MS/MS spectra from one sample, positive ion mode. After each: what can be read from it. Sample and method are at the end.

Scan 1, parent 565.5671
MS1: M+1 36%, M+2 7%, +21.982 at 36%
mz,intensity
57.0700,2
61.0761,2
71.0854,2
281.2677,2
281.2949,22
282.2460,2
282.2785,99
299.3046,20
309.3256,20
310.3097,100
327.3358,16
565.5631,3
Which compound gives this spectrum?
[M+H]+ of C36H72N2O2; probably N-[2-(hexadecanoylamino)ethyl]octadecanamide, CCCCCCCCCCCCCCCCCC(=O)NCCNC(=O)CCCCCCCCCCCCCCC or a near isomer. Class: Fatty Acyls. Estimated probability 0.73. Eluted at 798 s.
Structure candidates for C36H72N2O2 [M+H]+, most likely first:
  N-[2-(hexadecanoylamino)ethyl]octadecanamide, CCCCCCCCCCCCCCCCCC(=O)NCCNC(=O)CCCCCCCCCCCCCCC, p=0.73
  not listed, p=0.27
Assigned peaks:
  m/z 281.2949 C18H37N2+
  m/z 282.2785 C18H36NO+
  m/z 299.3046 C18H39N2O+
  m/z 309.3256 C20H41N2+
  m/z 310.3097 C20H40NO+
  m/z 327.3358 C20H43N2O+
  m/z 565.5631 C36H73N2O2+ (precursor)

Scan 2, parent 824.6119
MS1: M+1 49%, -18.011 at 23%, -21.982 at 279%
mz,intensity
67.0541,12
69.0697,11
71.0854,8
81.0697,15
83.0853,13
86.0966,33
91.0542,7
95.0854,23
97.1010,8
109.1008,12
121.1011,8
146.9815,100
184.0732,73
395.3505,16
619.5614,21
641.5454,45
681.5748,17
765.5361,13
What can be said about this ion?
Likely the lipid PC 37:1 (C45H88NO8P, [M+Na]+). Estimated probability 0.73. Eluted at 799 s.
Assigned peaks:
  m/z 67.0541 C5H7+
  m/z 69.0697 C5H9+
  m/z 71.0854 C5H11+
  m/z 81.0697 C6H9+
  m/z 83.0853 C6H11+
  m/z 86.0966 C5H12N+
  m/z 91.0542 C7H7+
  m/z 95.0854 C7H11+
  m/z 97.1010 C7H13+
  m/z 109.1008 C8H13+
  m/z 121.1011 C9H13+
  m/z 146.9815 C2H5NaO4P+
  m/z 395.3505 C25H47O3+
  m/z 619.5614 C38H76NaO4+
  m/z 641.5454 C40H74NaO4+
  m/z 765.5361 C42H79NaO8P+ loss of C3H9N

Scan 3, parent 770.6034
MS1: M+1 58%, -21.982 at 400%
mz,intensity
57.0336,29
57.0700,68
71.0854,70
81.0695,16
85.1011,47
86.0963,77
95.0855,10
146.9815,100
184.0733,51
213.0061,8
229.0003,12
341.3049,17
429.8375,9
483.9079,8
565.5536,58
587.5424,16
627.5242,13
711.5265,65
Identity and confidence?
C42H86NNaO7P+; most likely C42H86NO7P as [M+Na]+. No structure assigned. Estimated probability 0.72. Eluted at 799 s.
Assigned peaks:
  m/z 57.0336 C3H5O+
  m/z 57.0700 C4H9+
  m/z 71.0854 C5H11+
  m/z 81.0695 C6H9+
  m/z 85.1011 C6H13+
  m/z 86.0963 C5H12N+
  m/z 95.0855 C7H11+
  m/z 146.9815 C2H5NaO4P+
  m/z 341.3049 C21H41O3+
  m/z 565.5536 C37H73O3+
  m/z 711.5265 C39H77NaO7P+ loss of C3H9N

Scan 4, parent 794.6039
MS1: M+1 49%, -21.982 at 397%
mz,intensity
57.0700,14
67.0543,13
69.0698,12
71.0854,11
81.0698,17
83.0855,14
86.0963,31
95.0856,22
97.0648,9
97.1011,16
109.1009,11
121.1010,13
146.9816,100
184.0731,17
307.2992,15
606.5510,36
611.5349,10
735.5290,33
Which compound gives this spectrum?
A weak lead: PC O-36:2, C44H86NO7P, [M+Na]+. Estimated probability 0.54. Eluted at 802 s.
Assigned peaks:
  m/z 57.0700 C4H9+
  m/z 67.0543 C5H7+
  m/z 69.0698 C5H9+
  m/z 71.0854 C5H11+
  m/z 81.0698 C6H9+
  m/z 83.0855 C6H11+
  m/z 86.0963 C5H12N+
  m/z 95.0856 C7H11+
  m/z 97.0648 C6H9O+
  m/z 97.1011 C7H13+
  m/z 109.1009 C8H13+
  m/z 121.1010 C9H13+
  m/z 146.9816 C2H5NaO4P+
  m/z 307.2992 C21H39O+
  m/z 611.5349 C39H72NaO3+
  m/z 735.5290 C41H77NaO7P+ loss of C3H9N

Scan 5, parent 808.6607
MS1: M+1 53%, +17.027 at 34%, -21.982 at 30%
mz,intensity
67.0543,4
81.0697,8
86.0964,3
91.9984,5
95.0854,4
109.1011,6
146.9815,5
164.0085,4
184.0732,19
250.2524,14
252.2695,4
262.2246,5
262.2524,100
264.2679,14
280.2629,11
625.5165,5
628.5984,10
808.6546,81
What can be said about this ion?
By mass alone: 109.1011 C8H13+, 81.0697 C6H9+. Eluted at 803 s.

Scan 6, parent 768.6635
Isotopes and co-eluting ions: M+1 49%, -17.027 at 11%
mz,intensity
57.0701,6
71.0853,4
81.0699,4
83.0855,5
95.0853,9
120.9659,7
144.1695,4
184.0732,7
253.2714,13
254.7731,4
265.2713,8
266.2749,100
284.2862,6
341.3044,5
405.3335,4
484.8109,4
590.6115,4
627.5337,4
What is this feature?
By mass alone: 95.0853 C7H11+, 57.0701 C4H9+. Eluted at 807 s.

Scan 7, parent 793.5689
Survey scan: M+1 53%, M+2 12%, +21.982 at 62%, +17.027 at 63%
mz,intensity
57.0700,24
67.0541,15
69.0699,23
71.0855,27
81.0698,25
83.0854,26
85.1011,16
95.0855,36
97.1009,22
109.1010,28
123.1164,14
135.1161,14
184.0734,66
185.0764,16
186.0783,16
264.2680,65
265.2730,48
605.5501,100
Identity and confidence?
By mass alone: 135.1161 C10H15+, 123.1164 C9H15+, 109.1010 C8H13+, 97.1009 C7H13+, 95.0855 C7H11+, 85.1011 C6H13+, 83.0854 C6H11+, 81.0698 C6H9+, 71.0855 C5H11+, 69.0699 C5H9+, 67.0541 C5H7+, 57.0700 C4H9+. Eluted at 808 s.

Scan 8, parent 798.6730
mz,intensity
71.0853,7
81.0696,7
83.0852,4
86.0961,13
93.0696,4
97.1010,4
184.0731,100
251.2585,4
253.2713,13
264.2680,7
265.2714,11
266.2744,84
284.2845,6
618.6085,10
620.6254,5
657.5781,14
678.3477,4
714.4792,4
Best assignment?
By mass alone: 86.0961 C5H12N+, 81.0696 C6H9+, 71.0853 C5H11+. The spectrum may be mixed. Eluted at 815 s.

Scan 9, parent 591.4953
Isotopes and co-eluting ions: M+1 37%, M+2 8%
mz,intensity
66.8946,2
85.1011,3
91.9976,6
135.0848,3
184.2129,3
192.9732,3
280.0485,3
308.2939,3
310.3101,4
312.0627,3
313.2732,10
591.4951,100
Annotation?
Ion formula C35H68NaO5+; adduct and structure open. Another ion of the same compound would help confirm this. Eluted at 817 s.

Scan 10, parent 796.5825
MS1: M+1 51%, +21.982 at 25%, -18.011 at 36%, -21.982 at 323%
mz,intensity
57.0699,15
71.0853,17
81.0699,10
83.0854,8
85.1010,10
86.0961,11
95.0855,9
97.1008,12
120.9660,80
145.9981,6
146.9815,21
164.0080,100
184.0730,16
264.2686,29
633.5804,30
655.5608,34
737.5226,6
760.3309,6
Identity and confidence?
Best ion formula, uncertain: C43H84NNaO8P+. Estimated probability 0.68. Eluted at 820 s.
Assigned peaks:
  m/z 57.0699 C4H9+
  m/z 71.0853 C5H11+
  m/z 81.0699 C6H9+
  m/z 83.0854 C6H11+
  m/z 85.1010 C6H13+
  m/z 86.0961 C5H12N+
  m/z 95.0855 C7H11+
  m/z 97.1008 C7H13+
  m/z 145.9981 C2H6NNaO3P+
  m/z 146.9815 C2H5NaO4P+
  m/z 164.0080 C2H8NNaO4P+
  m/z 264.2686 C18H34N+
  m/z 655.5608 C41H76NaO4+

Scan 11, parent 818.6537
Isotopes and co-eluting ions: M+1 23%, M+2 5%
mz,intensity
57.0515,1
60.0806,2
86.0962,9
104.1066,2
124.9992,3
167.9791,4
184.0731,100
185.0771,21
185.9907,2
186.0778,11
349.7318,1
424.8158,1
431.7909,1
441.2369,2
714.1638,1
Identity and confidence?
Likely the lipid PC 38:1 (C46H90NO8P, [M+H]+). What was isolated is the M+2 isotope of that ion. Estimated probability 0.90. Eluted at 821 s.

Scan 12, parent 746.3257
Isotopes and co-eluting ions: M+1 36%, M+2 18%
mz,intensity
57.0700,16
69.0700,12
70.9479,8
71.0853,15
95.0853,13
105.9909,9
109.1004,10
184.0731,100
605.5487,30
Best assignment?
By mass alone: 109.1004 C8H13+, 95.0853 C7H11+, 71.0853 C5H11+, 69.0700 C5H9+, 57.0700 C4H9+. Eluted at 822 s.

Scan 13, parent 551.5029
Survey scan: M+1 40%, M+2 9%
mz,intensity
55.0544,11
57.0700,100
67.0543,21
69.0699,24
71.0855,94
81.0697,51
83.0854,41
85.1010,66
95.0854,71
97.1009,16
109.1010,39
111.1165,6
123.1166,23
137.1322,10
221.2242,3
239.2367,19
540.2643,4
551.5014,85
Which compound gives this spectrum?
Best ion formula, uncertain: C35H67O4+. Eluted at 823 s.
Assigned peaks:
  m/z 55.0544 C4H7+
  m/z 57.0700 C4H9+
  m/z 67.0543 C5H7+
  m/z 69.0699 C5H9+
  m/z 71.0855 C5H11+
  m/z 81.0697 C6H9+
  m/z 83.0854 C6H11+
  m/z 85.1010 C6H13+
  m/z 95.0854 C7H11+
  m/z 97.1009 C7H13+
  m/z 109.1010 C8H13+
  m/z 111.1165 C8H15+
  m/z 123.1166 C9H15+
  m/z 137.1322 C10H17+
  m/z 239.2367 C16H31O+
  m/z 551.5014 C35H67O4+ (precursor)

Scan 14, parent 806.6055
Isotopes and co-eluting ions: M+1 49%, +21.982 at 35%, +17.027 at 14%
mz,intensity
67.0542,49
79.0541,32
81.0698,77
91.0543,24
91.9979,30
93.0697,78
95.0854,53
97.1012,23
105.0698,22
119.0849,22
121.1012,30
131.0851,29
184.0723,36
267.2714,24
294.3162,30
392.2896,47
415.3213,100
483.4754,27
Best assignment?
Best ion formula, uncertain: C47H85NO7P+. Class: Glycerophospholipids. Estimated probability 0.90. Eluted at 823 s.
Assigned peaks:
  m/z 67.0542 C5H7+
  m/z 79.0541 C6H7+
  m/z 81.0698 C6H9+
  m/z 91.0543 C7H7+
  m/z 91.9979 CH2NO4+
  m/z 93.0697 C7H9+
  m/z 95.0854 C7H11+
  m/z 97.1012 C7H13+
  m/z 105.0698 C8H9+
  m/z 119.0849 C9H11+
  m/z 121.1012 C9H13+
  m/z 131.0851 C10H11+
  m/z 184.0723 C5H15NO4P+
  m/z 294.3162 C20H40N+
  m/z 415.3213 C27H43O3+
  m/z 483.4754 C31H63O3+

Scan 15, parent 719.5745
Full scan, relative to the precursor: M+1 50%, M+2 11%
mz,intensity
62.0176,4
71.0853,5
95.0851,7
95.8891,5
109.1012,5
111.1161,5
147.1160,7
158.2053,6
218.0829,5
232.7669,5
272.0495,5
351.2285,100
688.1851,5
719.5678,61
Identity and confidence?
By mass alone: 147.1160 C11H15+, 111.1161 C8H15+, 109.1012 C8H13+, 95.0851 C7H11+, 71.0853 C5H11+. Tentative formulas, best first: C39H79N2O9+ 0.14. Eluted at 824 s.

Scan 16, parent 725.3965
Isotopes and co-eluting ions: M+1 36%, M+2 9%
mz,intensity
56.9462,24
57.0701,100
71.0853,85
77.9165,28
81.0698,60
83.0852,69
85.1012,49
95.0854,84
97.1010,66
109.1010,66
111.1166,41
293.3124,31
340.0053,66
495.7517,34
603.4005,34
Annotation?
By mass alone: 111.1166 C8H15+, 109.1010 C8H13+, 97.1010 C7H13+, 95.0854 C7H11+, 85.1012 C6H13+, 83.0852 C6H11+, 81.0698 C6H9+, 71.0853 C5H11+, 57.0701 C4H9+. Tentative formulas, best first: C34H61O16+ 0.17. Eluted at 825 s.

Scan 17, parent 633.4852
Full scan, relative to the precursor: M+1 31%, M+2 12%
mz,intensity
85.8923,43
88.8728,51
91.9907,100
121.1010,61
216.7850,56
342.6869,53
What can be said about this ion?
Ion formula C37H70KO5+; adduct and structure open. Another ion of the same compound would help confirm this. Eluted at 830 s.

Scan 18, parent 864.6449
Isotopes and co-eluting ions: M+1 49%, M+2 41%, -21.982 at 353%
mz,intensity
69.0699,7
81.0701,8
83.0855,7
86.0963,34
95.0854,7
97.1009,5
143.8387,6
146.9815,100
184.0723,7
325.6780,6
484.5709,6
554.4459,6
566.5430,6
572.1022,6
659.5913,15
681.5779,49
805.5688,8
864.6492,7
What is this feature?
C48H92NNaO8P+; most likely C48H92NO8P as [M+Na]+. No structure assigned. Class: Glycerophospholipids. Estimated probability 0.84. Eluted at 837 s.
Assigned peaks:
  m/z 69.0699 C5H9+
  m/z 81.0701 C6H9+
  m/z 83.0855 C6H11+
  m/z 86.0963 C5H12N+
  m/z 95.0854 C7H11+
  m/z 97.1009 C7H13+
  m/z 146.9815 C2H5NaO4P+
  m/z 659.5913 C41H80NaO4+
  m/z 805.5688 C45H83NaO8P+ loss of C3H9N
  m/z 864.6492 C48H92NNaO8P+ (precursor)

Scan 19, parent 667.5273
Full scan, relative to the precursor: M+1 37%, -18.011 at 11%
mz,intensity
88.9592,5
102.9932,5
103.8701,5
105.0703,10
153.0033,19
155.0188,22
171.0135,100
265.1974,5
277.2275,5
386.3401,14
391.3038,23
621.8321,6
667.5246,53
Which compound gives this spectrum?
By mass alone: 105.0703 C8H9+. Tentative formulas, best first: C36H76O8P+ 0.76. The first would be C36H75O8P as [M+H]+. Eluted at 845 s.

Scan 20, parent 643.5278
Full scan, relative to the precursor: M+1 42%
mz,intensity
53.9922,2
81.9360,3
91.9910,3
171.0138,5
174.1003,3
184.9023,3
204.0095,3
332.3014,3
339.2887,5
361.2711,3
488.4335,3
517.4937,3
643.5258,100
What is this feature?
Ion formula C39H72NaO5+; adduct and structure open. Another ion of the same compound would help confirm this. Eluted at 845 s.

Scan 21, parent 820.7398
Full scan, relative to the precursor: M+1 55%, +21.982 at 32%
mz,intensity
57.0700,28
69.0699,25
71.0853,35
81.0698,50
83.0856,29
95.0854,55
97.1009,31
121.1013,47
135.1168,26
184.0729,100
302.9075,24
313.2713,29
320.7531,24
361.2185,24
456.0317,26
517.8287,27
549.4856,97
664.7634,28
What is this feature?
By mass alone: 135.1168 C10H15+, 121.1013 C9H13+, 97.1009 C7H13+, 95.0854 C7H11+, 83.0856 C6H11+, 81.0698 C6H9+, 71.0853 C5H11+, 69.0699 C5H9+, 57.0700 C4H9+. Eluted at 853 s.

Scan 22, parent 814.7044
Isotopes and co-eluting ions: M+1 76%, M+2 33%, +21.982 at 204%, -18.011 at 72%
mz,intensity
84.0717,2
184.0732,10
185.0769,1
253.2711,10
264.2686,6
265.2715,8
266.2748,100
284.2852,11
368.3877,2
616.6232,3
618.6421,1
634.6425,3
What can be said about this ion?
Best ion formula, uncertain: C48H94NO8+. What was isolated is the M+2 isotope of that ion. Eluted at 854 s.

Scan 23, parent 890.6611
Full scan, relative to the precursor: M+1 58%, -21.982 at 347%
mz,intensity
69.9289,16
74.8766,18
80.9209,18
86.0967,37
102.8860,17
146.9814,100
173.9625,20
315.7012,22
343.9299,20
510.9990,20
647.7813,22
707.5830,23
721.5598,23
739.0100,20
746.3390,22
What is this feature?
Ion formula C50H94NNaO8P+; adduct and structure open. Another ion of the same compound would help confirm this. Some main peaks are unassigned, so the spectrum may be mixed. Eluted at 856 s.

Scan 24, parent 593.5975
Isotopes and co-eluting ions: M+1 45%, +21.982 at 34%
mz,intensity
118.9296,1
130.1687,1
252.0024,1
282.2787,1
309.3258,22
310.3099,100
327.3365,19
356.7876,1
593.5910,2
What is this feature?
[M+H]+ of C38H76N2O2; probably CCCCCCCCCCCCCCCCCC(=O)NCCNC(=O)CCCCCCCCCCCCCCCCC or a near isomer. Estimated probability 0.75. Eluted at 857 s.
Structure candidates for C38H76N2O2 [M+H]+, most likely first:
  CCCCCCCCCCCCCCCCCC(=O)NCCNC(=O)CCCCCCCCCCCCCCCCC, p=0.75
  not listed, p=0.25
Assigned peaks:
  m/z 309.3258 C20H41N2+
  m/z 310.3099 C20H40NO+
  m/z 327.3365 C20H43N2O+
  m/z 593.5910 C38H77N2O2+ (precursor)

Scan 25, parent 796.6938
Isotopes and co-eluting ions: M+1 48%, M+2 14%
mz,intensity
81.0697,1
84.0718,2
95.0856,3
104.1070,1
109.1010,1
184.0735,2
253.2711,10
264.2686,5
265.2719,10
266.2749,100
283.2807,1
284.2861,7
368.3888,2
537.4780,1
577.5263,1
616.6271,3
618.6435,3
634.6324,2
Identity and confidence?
Best ion formula, uncertain: C48H92NO7+. What was isolated is the M+2 isotope of that ion. Eluted at 858 s.

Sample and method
Sample origin: Homo sapiens
Mass spectrometer: Thermo Q Exactive Orbitrap
Time: 24 hours
Strain: A549
Method: reversed phase C18, positive mode
Genotype: wild type
Treatment: 13C3 serine tracer
Material: lung cancer cells
Title: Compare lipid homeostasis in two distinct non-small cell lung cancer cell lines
